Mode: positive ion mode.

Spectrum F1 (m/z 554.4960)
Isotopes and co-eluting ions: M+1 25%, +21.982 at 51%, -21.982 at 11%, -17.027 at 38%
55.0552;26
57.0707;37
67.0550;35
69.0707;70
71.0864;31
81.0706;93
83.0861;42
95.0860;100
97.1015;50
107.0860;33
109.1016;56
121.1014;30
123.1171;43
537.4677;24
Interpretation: Small ions: 123.1171 C9H15+, 109.1016 C8H13+, 97.1015 C7H13+, 95.0860 C7H11+, 83.0861 C6H11+, 81.0706 C6H9+, 69.0707 C5H9+, 57.0707 C4H9+. Formula candidates: C34H68NO2S+ 0.11. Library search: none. It comes off at 846 s. CE 30.

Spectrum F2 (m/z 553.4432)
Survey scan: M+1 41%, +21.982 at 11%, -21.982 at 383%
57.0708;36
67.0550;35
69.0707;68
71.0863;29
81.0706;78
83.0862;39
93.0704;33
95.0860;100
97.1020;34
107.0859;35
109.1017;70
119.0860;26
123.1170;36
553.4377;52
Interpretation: Small ions: 123.1170 C9H15+, 109.1017 C8H13+, 107.0859 C8H11+, 95.0860 C7H11+, 83.0862 C6H11+, 81.0706 C6H9+, 69.0707 C5H9+, 67.0550 C5H7+. No confident formula. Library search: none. It comes off at 857 s. CE 30.

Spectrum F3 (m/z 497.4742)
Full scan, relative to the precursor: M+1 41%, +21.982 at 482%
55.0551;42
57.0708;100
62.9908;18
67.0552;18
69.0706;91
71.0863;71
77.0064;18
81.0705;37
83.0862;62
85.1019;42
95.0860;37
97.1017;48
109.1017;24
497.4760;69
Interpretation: Small ions: 97.1017 C7H13+, 95.0860 C7H11+, 85.1019 C6H13+, 83.0862 C6H11+, 81.0705 C6H9+, 71.0863 C5H11+, 69.0706 C5H9+, 55.0551 C4H7+. No confident formula. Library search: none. It comes off at 874 s. CE 30.

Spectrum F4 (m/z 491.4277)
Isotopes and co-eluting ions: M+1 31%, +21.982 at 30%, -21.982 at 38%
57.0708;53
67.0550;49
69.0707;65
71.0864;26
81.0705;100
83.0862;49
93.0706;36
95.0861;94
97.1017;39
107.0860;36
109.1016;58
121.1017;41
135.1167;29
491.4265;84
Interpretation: Small ions: 121.1017 C9H13+, 109.1016 C8H13+, 97.1017 C7H13+, 95.0861 C7H11+, 83.0862 C6H11+, 81.0705 C6H9+, 69.0707 C5H9+, 67.0550 C5H7+. No confident formula. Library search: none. It comes off at 783 s. CE 30.

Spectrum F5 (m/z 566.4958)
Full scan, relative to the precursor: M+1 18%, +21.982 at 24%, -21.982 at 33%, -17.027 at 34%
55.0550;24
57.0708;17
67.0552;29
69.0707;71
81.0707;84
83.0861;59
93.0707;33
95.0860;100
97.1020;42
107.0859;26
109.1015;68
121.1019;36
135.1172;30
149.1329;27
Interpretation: Formula candidates: C35H68NO2S+ 0.78. If C35H68NO2S+: fragment formulas: 109.1015 C8H13+, 97.1020 C7H13+, 95.0860 C7H11+, 83.0861 C6H11+, 81.0707 C6H9+, 69.0707 C5H9+. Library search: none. It comes off at 841 s. CE 30.

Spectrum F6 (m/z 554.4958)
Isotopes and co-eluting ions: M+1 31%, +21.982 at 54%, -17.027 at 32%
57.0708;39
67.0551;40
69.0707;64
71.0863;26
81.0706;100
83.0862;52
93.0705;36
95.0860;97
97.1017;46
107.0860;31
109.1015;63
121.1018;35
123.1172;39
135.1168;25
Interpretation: Formula candidates: C34H68NO2S+ 0.55. If C34H68NO2S+: main product ions: 109.1015 C8H13+, 95.0860 C7H11+, 81.0706 C6H9+, 69.0707 C5H9+. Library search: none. It comes off at 807 s. CE 30.

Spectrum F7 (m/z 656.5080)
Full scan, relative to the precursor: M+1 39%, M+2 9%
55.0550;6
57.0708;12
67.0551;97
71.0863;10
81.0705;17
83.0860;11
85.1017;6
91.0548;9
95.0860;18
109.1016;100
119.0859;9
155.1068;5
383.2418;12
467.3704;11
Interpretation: Assigned ions: 109.1016 C8H13+, 95.0860 C7H11+, 81.0705 C6H9+, 67.0551 C5H7+. Ion C37H70NO8+, likely [M+NH4]+ of C37H66O8; structure open. Class: Glycerolipids. Confidence 0.90. It comes off at 921 s. CE 30.

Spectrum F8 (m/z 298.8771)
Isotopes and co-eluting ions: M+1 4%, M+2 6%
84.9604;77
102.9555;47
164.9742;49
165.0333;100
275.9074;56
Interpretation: Likely inorganic or metal-containing ion. Confidence 0.65. It comes off at 937 s. CE 30.

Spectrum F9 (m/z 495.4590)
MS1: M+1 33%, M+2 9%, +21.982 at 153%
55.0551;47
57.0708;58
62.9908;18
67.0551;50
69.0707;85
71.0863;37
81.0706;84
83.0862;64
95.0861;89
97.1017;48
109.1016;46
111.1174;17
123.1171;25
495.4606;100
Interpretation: Fragment formulas: 95.0861 C7H11+, 81.0706 C6H9+, 69.0707 C5H9+. Tentative composition C32H63OS+. Confidence 0.64. It comes off at 866 s. CE 30.

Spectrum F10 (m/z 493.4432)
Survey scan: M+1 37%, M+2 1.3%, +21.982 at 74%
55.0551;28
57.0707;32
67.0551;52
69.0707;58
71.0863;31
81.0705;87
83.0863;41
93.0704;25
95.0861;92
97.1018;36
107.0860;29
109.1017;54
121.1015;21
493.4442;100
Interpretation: Small ions: 109.1017 C8H13+, 97.1018 C7H13+, 95.0861 C7H11+, 83.0863 C6H11+, 81.0705 C6H9+, 69.0707 C5H9+, 67.0551 C5H7+, 57.0707 C4H9+. Formula candidates: C32H61OS+ 0.45. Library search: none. It comes off at 785 s. CE 30.

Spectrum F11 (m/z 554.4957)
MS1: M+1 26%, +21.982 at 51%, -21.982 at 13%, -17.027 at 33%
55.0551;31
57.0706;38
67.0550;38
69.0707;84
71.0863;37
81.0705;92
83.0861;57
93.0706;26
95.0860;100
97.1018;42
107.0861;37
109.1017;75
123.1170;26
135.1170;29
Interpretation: Formula candidates: C34H68NO2S+ 0.62. If C34H68NO2S+: peaks explained: 109.1017 C8H13+, 95.0860 C7H11+, 81.0705 C6H9+, 69.0707 C5H9+. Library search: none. It comes off at 873 s. CE 30.

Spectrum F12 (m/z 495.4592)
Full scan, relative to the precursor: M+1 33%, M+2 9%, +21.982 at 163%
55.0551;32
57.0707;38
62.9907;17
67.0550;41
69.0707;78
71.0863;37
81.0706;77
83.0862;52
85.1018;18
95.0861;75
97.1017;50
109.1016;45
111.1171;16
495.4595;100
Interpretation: Fragments: 95.0861 C7H11+, 81.0706 C6H9+, 69.0707 C5H9+. Tentative composition C32H63OS+. Confidence 0.64. It comes off at 922 s. CE 30.

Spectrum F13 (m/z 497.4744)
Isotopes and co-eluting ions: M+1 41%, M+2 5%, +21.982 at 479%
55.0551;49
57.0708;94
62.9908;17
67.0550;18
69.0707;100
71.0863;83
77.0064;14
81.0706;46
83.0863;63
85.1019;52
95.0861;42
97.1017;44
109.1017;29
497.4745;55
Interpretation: Small ions: 109.1017 C8H13+, 97.1017 C7H13+, 95.0861 C7H11+, 85.1019 C6H13+, 83.0863 C6H11+, 81.0706 C6H9+, 71.0863 C5H11+, 69.0707 C5H9+. No confident formula. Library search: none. It comes off at 826 s. CE 30.

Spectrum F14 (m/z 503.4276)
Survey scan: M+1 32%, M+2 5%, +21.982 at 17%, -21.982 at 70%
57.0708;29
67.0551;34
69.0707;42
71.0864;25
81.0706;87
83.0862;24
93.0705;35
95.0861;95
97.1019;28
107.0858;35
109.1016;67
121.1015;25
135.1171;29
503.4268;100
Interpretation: Small ions: 135.1171 C10H15+, 109.1016 C8H13+, 107.0858 C8H11+, 95.0861 C7H11+, 93.0705 C7H9+, 81.0706 C6H9+, 69.0707 C5H9+, 67.0551 C5H7+. No confident formula. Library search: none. It comes off at 784 s. CE 30.

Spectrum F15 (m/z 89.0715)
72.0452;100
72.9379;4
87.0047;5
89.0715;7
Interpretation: Mass differences fit NH3 to 72.0452. Ion C3H9N2O+, likely [M+H]+ of C3H8N2O; structure open. Confidence 0.79. The spectrum may be mixed. It comes off at 945 s. CE 30.
Ranked candidates for C3H8N2O [M+H]+: 1,1-Dimethylurea, CN(C)C(N)=O 0.07; beta-alaninamide, NCCC(N)=O 0.07; other 0.86

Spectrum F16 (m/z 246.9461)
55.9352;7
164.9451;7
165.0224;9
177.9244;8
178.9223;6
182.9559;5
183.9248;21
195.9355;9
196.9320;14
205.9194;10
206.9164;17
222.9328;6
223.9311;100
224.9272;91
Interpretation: Likely inorganic or metal-containing ion. Confidence 0.65. It comes off at 947 s. CE 30.

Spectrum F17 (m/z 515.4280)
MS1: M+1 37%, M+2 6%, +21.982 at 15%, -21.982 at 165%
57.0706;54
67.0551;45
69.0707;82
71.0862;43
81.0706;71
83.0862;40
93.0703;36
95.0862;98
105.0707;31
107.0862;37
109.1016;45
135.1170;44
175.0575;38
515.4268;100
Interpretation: Small ions: 135.1170 C10H15+, 109.1016 C8H13+, 95.0862 C7H11+, 81.0706 C6H9+, 71.0862 C5H11+, 69.0707 C5H9+, 67.0551 C5H7+, 57.0706 C4H9+. No confident formula. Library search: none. It comes off at 928 s. CE 30.

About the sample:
Organism: Homo sapiens
MS platform: Thermo Q Exactive Orbitrap
Treatment: normoxia (control)
Material: cultured cells
Strain: T24 bladder cancer cell line
Method: positive mode, reversed phase
Time: 24 h
Sample: sample source: T24 cells
Project: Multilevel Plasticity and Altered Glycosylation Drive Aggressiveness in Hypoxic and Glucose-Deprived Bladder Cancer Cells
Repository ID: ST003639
